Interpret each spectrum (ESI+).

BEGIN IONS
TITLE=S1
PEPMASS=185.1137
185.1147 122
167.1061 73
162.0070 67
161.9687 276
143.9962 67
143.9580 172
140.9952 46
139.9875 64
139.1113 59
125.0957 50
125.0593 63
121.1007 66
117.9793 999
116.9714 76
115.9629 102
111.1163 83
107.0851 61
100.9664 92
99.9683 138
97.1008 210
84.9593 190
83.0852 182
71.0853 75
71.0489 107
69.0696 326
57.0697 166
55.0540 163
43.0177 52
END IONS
Low-mass fragments fit 125.0593 C7H9O2+, 71.0853 C5H11+, 57.0697 C4H9+. Retention time: 2006 s.

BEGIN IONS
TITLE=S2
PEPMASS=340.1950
323.1298 23
322.2368 40
305.1189 25
217.1943 39
172.1408 21
161.1318 45 C12H17+
135.1164 62 C10H15+
133.1005 26
123.1163 32
121.1006 50 C9H13+
117.0904 26
109.1008 54 C8H13+
107.0854 42 C8H11+
106.0494 999
101.0593 55 C5H9O2+
95.0852 120 C7H11+
88.0389 117
87.0437 107 C4H7O2+
83.0852 29
81.0695 80 C6H9+
73.0281 119 C3H5O2+
69.0697 38
67.0540 34
60.0442 166
59.0490 83 C3H7O+
57.0697 34
END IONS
Composition C14H30NO8+; not identified further. A better scan would help confirm this. (p = 0.92). Retention time: 2007 s.

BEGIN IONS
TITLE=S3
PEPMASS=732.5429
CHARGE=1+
614.6178 30
553.8340 28
535.0003 30
376.0526 27
233.1745 40 C12H25O4+
177.1118 83 C8H17O4+
175.1322 263 C9H19O3+
157.1217 67 C9H17O2+
133.0855 286 C6H13O3+
132.9070 30
131.0698 29
121.1010 32
119.0848 37
117.0905 999 C6H13O2+
115.0749 280 C6H11O2+
109.1004 42 C8H13+
107.0851 36
105.0693 34
101.0957 94 C6H13O+
101.0593 58 C5H9O2+
99.0801 134 C6H11O+
93.0695 31
89.0593 502 C4H9O2+
87.0437 229 C4H7O2+
85.1008 39
85.0642 31
81.0696 85 C6H9+
80.0540 35
END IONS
C36H78NO13+; most likely C36H74O13 as [M+NH4]+. No structure assigned. Likely class: Organooxygen compounds. (p = 0.80). Retention time: 2010 s.

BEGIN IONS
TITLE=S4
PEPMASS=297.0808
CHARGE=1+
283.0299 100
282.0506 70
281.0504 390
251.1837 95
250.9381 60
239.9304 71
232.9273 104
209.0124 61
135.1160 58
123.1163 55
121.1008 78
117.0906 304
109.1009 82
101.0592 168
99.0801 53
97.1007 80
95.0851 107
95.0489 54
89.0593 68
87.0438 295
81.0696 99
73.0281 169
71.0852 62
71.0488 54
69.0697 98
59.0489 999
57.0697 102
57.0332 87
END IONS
Low-mass fragments fit 101.0592 C5H9O2+, 95.0851 C7H11+, 95.0489 C6H7O+, 89.0593 C4H9O2+, 87.0438 C4H7O2+, 81.0696 C6H9+, 73.0281 C3H5O2+, 71.0852 C5H11+, 71.0488 C4H7O+, 69.0697 C5H9+, 59.0489 C3H7O+, 57.0697 C4H9+, 57.0332 C3H5O+. Retention time: 2011 s.

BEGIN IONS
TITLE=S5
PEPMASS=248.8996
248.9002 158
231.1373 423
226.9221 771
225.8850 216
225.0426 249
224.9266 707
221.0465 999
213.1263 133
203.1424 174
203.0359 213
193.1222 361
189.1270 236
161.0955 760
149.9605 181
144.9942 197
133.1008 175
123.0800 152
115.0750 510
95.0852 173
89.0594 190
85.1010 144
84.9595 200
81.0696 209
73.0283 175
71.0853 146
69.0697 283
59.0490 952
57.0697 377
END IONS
Unassigned. Retention time: 2012 s.

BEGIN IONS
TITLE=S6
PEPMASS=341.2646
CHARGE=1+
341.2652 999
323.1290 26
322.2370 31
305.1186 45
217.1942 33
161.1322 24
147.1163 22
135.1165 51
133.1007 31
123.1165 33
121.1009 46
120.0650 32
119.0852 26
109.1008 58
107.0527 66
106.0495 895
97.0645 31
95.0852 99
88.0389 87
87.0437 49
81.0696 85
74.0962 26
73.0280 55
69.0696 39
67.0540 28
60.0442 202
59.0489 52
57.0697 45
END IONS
Low-mass fragments fit 135.1165 C10H15+, 121.1009 C9H13+, 109.1008 C8H13+, 106.0495 C3H8NO3+, 95.0852 C7H11+, 88.0389 C3H6NO2+, 87.0437 C4H7O2+, 81.0696 C6H9+, 73.0280 C3H5O2+, 60.0442 C2H6NO+, 59.0489 C3H7O+, 57.0697 C4H9+. Retention time: 2014 s.

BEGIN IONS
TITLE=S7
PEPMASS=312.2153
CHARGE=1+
308.8987 805
287.1886 725
223.0628 412
191.1425 728 C13H19O+
173.1320 546
149.0951 375 C10H13O+
149.0593 840 C9H9O2+
149.0229 463 C8H5O3+
143.1063 527 C8H15O2+
135.1164 404 C10H15+
133.1008 474 C10H13+
125.0956 564 C8H13O+
123.0800 974 C8H11O+
121.1009 448 C9H13+
109.1009 465 C8H13+
107.0852 483 C8H11+
97.0644 365 C6H9O+
95.0852 430 C7H11+
91.0538 999 C7H7+
89.0595 358
84.9595 414
81.0696 697 C6H9+
73.0282 905 C3H5O2+
71.0854 408 C5H11+
71.0489 363 C4H7O+
69.0697 395 C5H9+
67.0541 355 C5H7+
57.0697 685 C4H9+
END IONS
Ion formula probably C17H30NO4+. (p = 0.84). Retention time: 2014 s.

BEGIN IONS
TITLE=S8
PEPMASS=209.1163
209.1179 128 C12H17O3+ (precursor)
191.1425 116
191.1060 120 C12H15O2+ (loss of H2O)
173.1319 75
163.1111 80 C11H15O+ (loss of CH2O2)
151.1112 98 C10H15O+ (loss of C2H2O2)
149.1320 74
149.0954 107 C10H13O+ (loss of C2H4O2)
145.1007 67 C11H13+ (loss of CH2O2 + H2O)
133.1004 113 C10H13+ (loss of C2H4O3)
133.0857 65
123.1163 61 C9H15+ (loss of C3H2O3)
123.0800 89 C8H11O+ (loss of C4H6O2)
121.1009 72 C9H13+ (loss of C3H4O3)
109.1006 61 C8H13+
109.0643 61 C7H9O+
107.0851 96 C8H11+
99.0435 52 C5H7O2+
95.0852 77 C7H11+
93.0694 60 C7H9+
89.0593 137
74.0679 621
73.0645 999 C4H9O+
71.0488 60 C4H7O+
60.0523 110
59.0489 349 C3H7O+
57.0697 92 C4H9+
57.0333 71 C3H5O+
END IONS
C12H17O3+; most likely C12H16O3 as [M+H]+. No structure assigned. (p = 0.86). Retention time: 2014 s.

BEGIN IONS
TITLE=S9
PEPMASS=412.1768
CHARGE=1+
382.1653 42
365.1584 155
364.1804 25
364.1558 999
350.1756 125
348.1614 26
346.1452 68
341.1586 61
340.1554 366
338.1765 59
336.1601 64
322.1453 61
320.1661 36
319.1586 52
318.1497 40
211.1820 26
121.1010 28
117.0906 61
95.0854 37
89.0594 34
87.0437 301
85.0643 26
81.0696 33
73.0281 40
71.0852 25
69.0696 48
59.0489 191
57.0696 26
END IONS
Low-mass fragments fit 117.0906 C6H13O2+, 87.0437 C4H7O2+, 59.0489 C3H7O+. Retention time: 2016 s.

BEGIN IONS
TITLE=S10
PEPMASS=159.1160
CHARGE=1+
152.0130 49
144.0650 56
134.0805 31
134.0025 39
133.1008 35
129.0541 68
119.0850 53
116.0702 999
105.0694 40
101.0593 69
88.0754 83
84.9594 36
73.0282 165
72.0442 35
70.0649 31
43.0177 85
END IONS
Composition C12H15+; not identified further. This ion alone may not settle the call. Some main peaks are unassigned, so the spectrum may be mixed. Retention time: 2020 s.

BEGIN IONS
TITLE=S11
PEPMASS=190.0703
180.9663 112
179.9822 60
173.1319 35
173.0957 40
167.0549 54
163.9633 49
163.0274 49
162.9558 291
153.9554 57
149.0955 35
145.9529 54
145.1008 68
145.0686 34
144.0651 722 C6H10NO3+ (loss of CH2O2)
135.9449 68
133.1008 72
131.0851 41
121.1005 34
118.9660 197
117.9582 53
109.1007 33
105.9627 32
101.9634 32
95.0852 35
73.0645 122 C4H9O+
73.0282 999 C3H5O2+
59.0490 231 C3H7O+
57.0697 51 C4H9+
END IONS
C7H12NO5+; most likely C7H11NO5 as [M+H]+. No structure assigned. (p = 0.88). Retention time: 2020 s.

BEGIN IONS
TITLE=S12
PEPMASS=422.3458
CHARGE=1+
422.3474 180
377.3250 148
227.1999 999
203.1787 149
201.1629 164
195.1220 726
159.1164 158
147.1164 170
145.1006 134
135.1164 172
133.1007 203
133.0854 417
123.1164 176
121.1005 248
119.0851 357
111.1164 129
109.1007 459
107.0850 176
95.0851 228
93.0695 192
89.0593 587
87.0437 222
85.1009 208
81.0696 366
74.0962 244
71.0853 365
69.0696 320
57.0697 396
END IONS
Precursor loses CH3NO to 377.3250. Tentative formulas, best first: C22H48NO6+ (score 0.83, explains 100%). Assuming C22H48NO6+: main product ions: 377.3250 C21H45O5+, 227.1999 C14H27O2+, 203.1787 C15H23+, 201.1629 C15H21+, 195.1220 C8H19O5+, 159.1164 C12H15+, 147.1164 C11H15+, 145.1006 C11H13+, 135.1164 C10H15+, 133.1007 C10H13+, 123.1164 C9H15+, 121.1005 C9H13+, 119.0851 C9H11+, 111.1164 C8H15+, 109.1007 C8H13+, 107.0850 C8H11+, 95.0851 C7H11+, 93.0695 C7H9+, 87.0437 C4H7O2+, 85.1009 C6H13+, 81.0696 C6H9+, 71.0853 C5H11+, 69.0696 C5H9+, 57.0697 C4H9+. Retention time: 2023 s.

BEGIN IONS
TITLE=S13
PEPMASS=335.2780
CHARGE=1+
319.2828 29
228.2030 43
195.1220 39
151.0959 400 C6H15O4+
133.0854 309
107.0698 54 C4H11O3+
99.1165 36
89.0593 999
87.0437 65 C4H7O2+
85.1008 237 C6H13+
83.0852 28
73.0645 32
73.0281 28
71.0852 292 C5H11+
59.0489 46 C3H7O+
57.0697 297 C4H9+
END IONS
Tentatively 2-[2-[2-(2-decoxyethoxy)ethoxy]ethoxy]ethanol, CCCCCCCCCCOCCOCCOCCOCCO or a related isomer (C18H38O5, [M+H]+). Likely class: Organooxygen compounds. (p = 0.69). Retention time: 2023 s.
Structure candidates for C18H38O5 [M+H]+, most likely first: 2-[2-[2-(2-decoxyethoxy)ethoxy]ethoxy]ethanol, CCCCCCCCCCOCCOCCOCCOCCO: 0.69; something else: 0.31

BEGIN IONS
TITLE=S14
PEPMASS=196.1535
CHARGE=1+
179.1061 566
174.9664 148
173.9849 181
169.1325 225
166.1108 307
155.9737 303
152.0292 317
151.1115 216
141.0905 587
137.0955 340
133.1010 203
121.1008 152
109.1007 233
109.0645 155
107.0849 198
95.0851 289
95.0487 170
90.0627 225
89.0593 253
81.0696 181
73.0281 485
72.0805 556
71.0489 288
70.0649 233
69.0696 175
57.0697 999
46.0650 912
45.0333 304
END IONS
Ion formula probably C8H22NO4+. This spectrum alone may not be enough to confirm it. Retention time: 2023 s.

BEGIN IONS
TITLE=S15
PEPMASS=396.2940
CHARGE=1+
367.1969 71
366.1938 457
352.2154 83
348.1833 42
338.1999 118
334.2042 131
333.1925 33
332.1884 209
320.1888 76
309.1731 35
239.1478 43 C10H23O6+
228.2032 95
227.1999 59
196.1258 32
195.1220 53 C8H19O5+
177.1117 43 C8H17O4+
133.0854 240 C6H13O3+
117.0904 29
102.0628 42
101.0593 999 C5H9O2+
93.0694 33
89.0593 355 C4H9O2+
87.0437 357 C4H7O2+
85.1009 90 C6H13+
71.0852 136 C5H11+
69.0696 32
59.0489 162 C3H7O+
57.0696 95 C4H9+
END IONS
C19H42NO7+; most likely C19H38O7 as [M+NH4]+. No structure assigned. (p = 0.79). Retention time: 2024 s.

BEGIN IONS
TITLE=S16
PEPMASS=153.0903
153.0905 999 C9H13O2+ (precursor)
135.1164 245
135.0799 163 C9H11O+ (loss of H2O)
129.9783 145
126.0137 508
125.0955 110 C8H13O+ (loss of CO)
125.0592 92 C7H9O2+ (loss of C2H4)
125.0185 118
112.9663 91
111.9679 339
111.0799 250 C7H11O+ (loss of C2H2O)
111.0436 106 C6H7O2+ (loss of C3H6)
110.0674 131
109.1007 179 C8H13+ (loss of CO2)
109.0643 241 C7H9O+ (loss of C2H4O)
107.0850 374 C8H11+ (loss of CH2O2)
97.0644 134 C6H9O+ (loss of C3H4O)
95.0851 158 C7H11+ (loss of C2H2O2)
95.0487 407 C6H7O+ (loss of C3H6O)
93.0695 325 C7H9+ (loss of C2H4O2)
83.0488 102 C5H7O+ (loss of C4H6O)
81.0695 151 C6H9+ (loss of C3H4O2)
71.9516 149
71.0488 124 C4H7O+ (loss of C5H6O)
59.0489 220 C3H7O+ (loss of C6H6O)
45.0333 161 C2H5O+
43.0541 98 C3H7+
43.0177 390 C2H3O+
END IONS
C9H13O2+; most likely C9H12O2 as [M+H]+. No structure assigned. (p = 0.94). Retention time: 2026 s.

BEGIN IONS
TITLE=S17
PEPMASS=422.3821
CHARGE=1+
377.3252 184 C21H45O5+ (loss of C2H7N)
228.2035 135
227.1998 999 C14H27O2+
195.1220 799 C8H19O5+
161.1319 138 C12H17+
159.1162 159 C12H15+
147.1162 215 C11H15+
145.1010 148 C11H13+
135.1165 207 C10H15+
133.1006 186 C10H13+
133.0854 486
123.1163 228 C9H15+
121.1007 273 C9H13+
119.0849 285 C9H11+
111.1163 175 C8H15+
109.1008 391 C8H13+
107.0851 194 C8H11+
105.0694 212 C8H9+
95.0852 267 C7H11+
93.0694 251 C7H9+
89.0593 798
87.0437 323 C4H7O2+
85.1008 243 C6H13+
81.0695 424 C6H9+
74.0961 333
71.0853 379 C5H11+
69.0696 471 C5H9+
57.0697 358 C4H9+
END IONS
Ion formula probably C23H52NO5+. This spectrum alone may not be enough to confirm it. (p = 0.70). Retention time: 2027 s.

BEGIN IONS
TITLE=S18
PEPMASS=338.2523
320.2859 29
171.1374 332 C10H19O2+
153.1001 24
152.0995 168
151.0961 281 C6H15O4+
134.0891 58
133.0856 113 C6H13O3+
117.0908 36
109.1009 26
107.0701 39
102.0628 30
101.0593 441 C5H9O2+
90.0627 188
89.0593 565 C4H9O2+
88.0471 67
87.0437 999 C4H7O2+
86.1043 52
85.1008 85 C6H13+
83.0854 24
81.0696 24
73.0282 55 C3H5O2+
72.0886 61
71.0852 136 C5H11+
69.0697 24
59.0489 418 C3H7O+
58.0731 44
57.0697 223 C4H9+
57.0333 36
END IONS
C16H36NO6+; most likely C16H32O6 as [M+NH4]+. No structure assigned. (p = 0.90). Retention time: 2029 s.

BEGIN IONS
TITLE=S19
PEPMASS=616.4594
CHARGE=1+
177.1114 127 C8H17O4+
175.1320 216 C9H19O3+
147.1011 94 C7H15O3+
146.0937 84
133.0854 707 C6H13O3+
131.0881 70
129.0905 80 C7H13O2+
125.0956 70 C8H13O+
124.0803 106
117.0905 885 C6H13O2+
115.0749 152 C6H11O2+
109.1009 81 C8H13+
109.0750 64
103.0749 130 C5H11O2+
102.0673 56
101.0958 81 C6H13O+
101.0592 114 C5H9O2+
99.0800 119 C6H11O+
97.0643 67 C6H9O+
89.0593 999 C4H9O2+
87.0619 94
87.0436 229 C4H7O2+
85.0645 67 C5H9O+
81.0696 102 C6H9+
80.0543 73
73.0646 61 C4H9O+
73.0281 318 C3H5O2+
69.0696 68 C5H9+
END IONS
C30H66NO11+; most likely C30H62O11 as [M+NH4]+. No structure assigned. (p = 0.86). Retention time: 2029 s.

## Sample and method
Organism or sample type: Archangium primigenium
Mass spectrometer: Orbitrap Fusion
Method: Orbitrap Fusion
Dataset: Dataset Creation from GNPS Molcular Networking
Tags: Archangium
